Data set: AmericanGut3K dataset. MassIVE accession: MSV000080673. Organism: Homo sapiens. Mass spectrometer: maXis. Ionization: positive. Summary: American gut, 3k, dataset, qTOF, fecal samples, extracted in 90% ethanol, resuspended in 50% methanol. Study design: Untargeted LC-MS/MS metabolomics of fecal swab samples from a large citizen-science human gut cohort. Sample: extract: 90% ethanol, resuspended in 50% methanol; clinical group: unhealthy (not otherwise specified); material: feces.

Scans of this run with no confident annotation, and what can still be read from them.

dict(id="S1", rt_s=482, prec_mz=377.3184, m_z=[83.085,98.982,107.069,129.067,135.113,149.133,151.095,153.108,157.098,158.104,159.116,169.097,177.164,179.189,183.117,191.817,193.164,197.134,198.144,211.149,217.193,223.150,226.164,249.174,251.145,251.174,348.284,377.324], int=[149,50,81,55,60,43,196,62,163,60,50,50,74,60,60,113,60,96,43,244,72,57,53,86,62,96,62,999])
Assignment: Fragments with one fitting formula: 159.116 C12H15+, 83.085 C6H11+.

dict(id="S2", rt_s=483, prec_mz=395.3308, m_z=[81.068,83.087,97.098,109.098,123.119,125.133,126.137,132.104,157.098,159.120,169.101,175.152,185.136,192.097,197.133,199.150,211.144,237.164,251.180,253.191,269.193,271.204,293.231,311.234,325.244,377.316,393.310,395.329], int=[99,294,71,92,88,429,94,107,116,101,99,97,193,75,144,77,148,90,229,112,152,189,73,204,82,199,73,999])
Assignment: Composition C28H43O+; not identified further.

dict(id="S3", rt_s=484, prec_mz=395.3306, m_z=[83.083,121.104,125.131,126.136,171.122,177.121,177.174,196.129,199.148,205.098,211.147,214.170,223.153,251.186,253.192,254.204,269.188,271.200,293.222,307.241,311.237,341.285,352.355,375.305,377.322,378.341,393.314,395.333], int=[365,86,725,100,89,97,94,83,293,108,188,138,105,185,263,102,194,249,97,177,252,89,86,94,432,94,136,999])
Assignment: Fragments with one fitting formula: 125.131 C9H17+.

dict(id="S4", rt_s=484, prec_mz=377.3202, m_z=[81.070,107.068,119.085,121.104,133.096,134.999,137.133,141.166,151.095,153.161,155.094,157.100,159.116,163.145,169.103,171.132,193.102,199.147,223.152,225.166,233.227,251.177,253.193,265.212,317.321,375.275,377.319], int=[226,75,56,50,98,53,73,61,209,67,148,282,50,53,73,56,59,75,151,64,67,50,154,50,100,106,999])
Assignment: Ion formula probably C28H41+.

dict(id="S5", rt_s=486, prec_mz=457.3518, m_z=[83.084,85.066,97.100,113.061,121.098,123.118,133.084,133.101,146.092,155.009,165.089,195.065,200.135,223.208,287.074,309.265,310.726,311.296,312.302,313.268,313.303,335.292,402.224,411.386,431.186,455.272,455.372,457.351], int=[68,54,42,52,35,33,50,33,45,37,71,47,42,42,40,37,70,999,294,37,47,68,40,35,49,40,47,715], ann=["","","C7H13+","","","","","","","","","C10H11O4+","","","","","","C20H39O2+","","","","C22H39O2+","","","","","","C26H49O6+ (precursor)"])
Assignment: Ion formula probably C26H49O6+.

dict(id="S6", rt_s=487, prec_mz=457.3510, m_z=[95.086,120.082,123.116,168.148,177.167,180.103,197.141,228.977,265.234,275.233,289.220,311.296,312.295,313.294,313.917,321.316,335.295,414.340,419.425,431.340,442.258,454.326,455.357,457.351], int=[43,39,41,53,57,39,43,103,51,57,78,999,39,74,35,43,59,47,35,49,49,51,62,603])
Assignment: Ion formula probably C26H49O6+. This scan alone may not settle the call.

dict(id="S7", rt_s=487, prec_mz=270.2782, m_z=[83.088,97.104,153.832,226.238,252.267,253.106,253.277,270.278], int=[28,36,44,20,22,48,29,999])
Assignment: Composition C17H36NO+; not identified further.

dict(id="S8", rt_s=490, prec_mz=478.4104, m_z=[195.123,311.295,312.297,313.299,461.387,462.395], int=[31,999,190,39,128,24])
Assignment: Composition C26H56NO6+; not identified further. Much of the strong signal is not assigned to this ion.

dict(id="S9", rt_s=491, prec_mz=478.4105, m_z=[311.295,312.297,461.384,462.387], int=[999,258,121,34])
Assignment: Composition C26H56NO6+; not identified further. Much of the strong signal is not assigned to this ion.

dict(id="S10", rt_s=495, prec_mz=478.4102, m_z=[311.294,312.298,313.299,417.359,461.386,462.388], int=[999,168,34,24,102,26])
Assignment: Composition C26H56NO6+; not identified further. Much of the strong signal is not assigned to this ion.

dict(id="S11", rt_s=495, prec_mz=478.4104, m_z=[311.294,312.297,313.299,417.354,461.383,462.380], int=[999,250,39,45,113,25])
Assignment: Composition C26H56NO6+; not identified further. Much of the strong signal is not assigned to this ion.

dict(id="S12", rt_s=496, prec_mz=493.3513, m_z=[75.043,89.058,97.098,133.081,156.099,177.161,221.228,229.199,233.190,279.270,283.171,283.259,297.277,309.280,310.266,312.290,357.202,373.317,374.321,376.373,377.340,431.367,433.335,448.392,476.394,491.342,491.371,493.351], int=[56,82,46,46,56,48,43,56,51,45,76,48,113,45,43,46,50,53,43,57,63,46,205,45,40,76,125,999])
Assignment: Ion formula probably C27H50NaO6+. This scan alone may not settle the call.

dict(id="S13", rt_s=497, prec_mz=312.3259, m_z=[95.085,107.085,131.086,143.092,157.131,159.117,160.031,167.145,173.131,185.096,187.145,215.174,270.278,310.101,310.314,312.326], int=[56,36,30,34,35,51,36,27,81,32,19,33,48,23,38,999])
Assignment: Ion formula probably C20H42NO+. This scan alone may not settle the call.

dict(id="S14", rt_s=500, prec_mz=371.3147, m_z=[101.059,111.043,112.050,113.132,119.083,129.054,130.058,147.065,148.065,177.110,241.178,259.188,283.279,311.287,320.250,352.356,352.858,355.074,369.315], int=[270,179,38,52,21,999,57,680,40,27,113,156,23,55,29,56,23,42,107], ann=["C5H9O2+","C6H7O2+","","C8H17+","","C6H9O3+","","C6H11O4+","","","","C14H27O4+","","","","","","",""])
Assignment: Tentatively Di(2-ethylhexyl) adipate, CCCCC(CC)COC(=O)CCCCC(=O)OCC(CC)CCCC (C22H42O4, [M+H]+). Likely class: Fatty Acyls.
Structure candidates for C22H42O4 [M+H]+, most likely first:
- Di(2-ethylhexyl) adipate, CCCCC(CC)COC(=O)CCCCC(=O)OCC(CC)CCCC, p=0.69
- bis(2,2,4-trimethylpentyl) hexanedioate, CC(C)CC(C)(C)COC(=O)CCCCC(=O)OCC(C)(C)CC(C)C, p=0.05
- Dioctyl adipate, CCCCCCCCOC(=O)CCCCC(=O)OCCCCCCCC, p=0.04
- other, p=0.22

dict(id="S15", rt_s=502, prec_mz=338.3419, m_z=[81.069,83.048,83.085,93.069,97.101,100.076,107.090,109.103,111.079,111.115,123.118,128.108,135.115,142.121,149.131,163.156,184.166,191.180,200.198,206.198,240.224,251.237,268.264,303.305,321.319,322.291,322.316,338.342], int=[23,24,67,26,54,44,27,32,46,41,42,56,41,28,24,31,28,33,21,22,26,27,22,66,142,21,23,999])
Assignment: Composition C22H44NO+; not identified further.

dict(id="S16", rt_s=503, prec_mz=411.3826, m_z=[79.053,83.085,85.095,95.088,97.101,107.088,109.101,110.101,111.084,123.115,125.137,127.112,129.086,137.135,139.152,145.088,146.114,147.125,187.113,228.181,233.191,265.262,267.262,294.296,312.159,351.326,393.374,409.244], int=[33,31,37,75,34,55,999,60,31,33,50,172,37,38,59,37,30,35,39,35,30,41,62,33,47,31,58,34], ann=["","","","","","","C8H13+","","","","","C8H15O+","","","","","","","","","","","","","","","C26H49O2+",""])
Assignment: Likely formula C26H50O3 ([M+H]+, ion C26H51O3+).
Structure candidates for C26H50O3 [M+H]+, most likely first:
- 4-(oxolan-2-yl)butan-2-yl octadecanoate, CCCCCCCCCCCCCCCCCC(=O)OC(C)CCC1CCCO1, p=0.14
- octyl (Z,12R)-12-hydroxyoctadec-9-enoate, CCCCCCCCOC(=O)CCCCCCCC=CCC(O)CCCCCC, p=0.04
- other, p=0.82

dict(id="S17", rt_s=503, prec_mz=411.3836, m_z=[83.083,87.042,95.088,97.103,99.116,109.101,110.103,111.065,113.136,123.119,127.111,133.099,155.083,165.167,167.079,189.128,207.205,267.265,272.978,286.280,291.305,292.186,311.286,351.320,361.214,393.317,394.375,409.347], int=[104,55,69,43,61,999,62,31,30,34,211,34,39,34,49,51,35,62,34,44,85,48,31,35,43,33,39,76], ann=["","","","","C7H15+","C8H13+","","","","","C8H15O+","","","","","","","","","","C21H39+","","","","","","",""])
Assignment: Likely formula C26H50O3 ([M+H]+, ion C26H51O3+).
Structure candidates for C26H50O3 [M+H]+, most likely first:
- 4-(oxolan-2-yl)butan-2-yl octadecanoate, CCCCCCCCCCCCCCCCCC(=O)OC(C)CCC1CCCO1, p=0.14
- octyl (Z,12R)-12-hydroxyoctadec-9-enoate, CCCCCCCCOC(=O)CCCCCCCC=CCC(O)CCCCCC, p=0.06
- other, p=0.80

dict(id="S18", rt_s=504, prec_mz=338.3415, m_z=[81.069,83.086,95.084,97.068,97.100,100.074,109.103,111.077,111.117,114.091,123.116,125.092,128.108,135.116,139.113,149.130,153.129,167.144,184.166,191.180,212.201,225.165,254.244,268.266,303.304,321.316,322.319,338.341], int=[88,80,28,41,42,30,29,27,75,51,34,36,60,61,80,50,32,25,33,27,27,28,34,39,95,316,114,999], ann=["C6H9+","C6H11+","C7H11+","","C7H13+","","","","C8H15+","C6H12NO+","C9H15+","","","C10H15+","","","","","","","C13H26NO+","","","","C22H39+","C22H41O+","","C22H44NO+ (precursor)"])
Assignment: A weak lead: FA 22:1 amide, C22H43NO, [M+H]+.

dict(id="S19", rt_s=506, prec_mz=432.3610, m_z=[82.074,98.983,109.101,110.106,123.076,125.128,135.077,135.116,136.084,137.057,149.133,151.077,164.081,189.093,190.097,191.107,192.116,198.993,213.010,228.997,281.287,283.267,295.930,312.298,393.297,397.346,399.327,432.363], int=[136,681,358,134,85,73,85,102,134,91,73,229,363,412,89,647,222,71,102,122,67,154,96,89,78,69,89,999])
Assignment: Fragments with one fitting formula: 149.133 C11H17+, 135.116 C10H15+, 109.101 C8H13+.
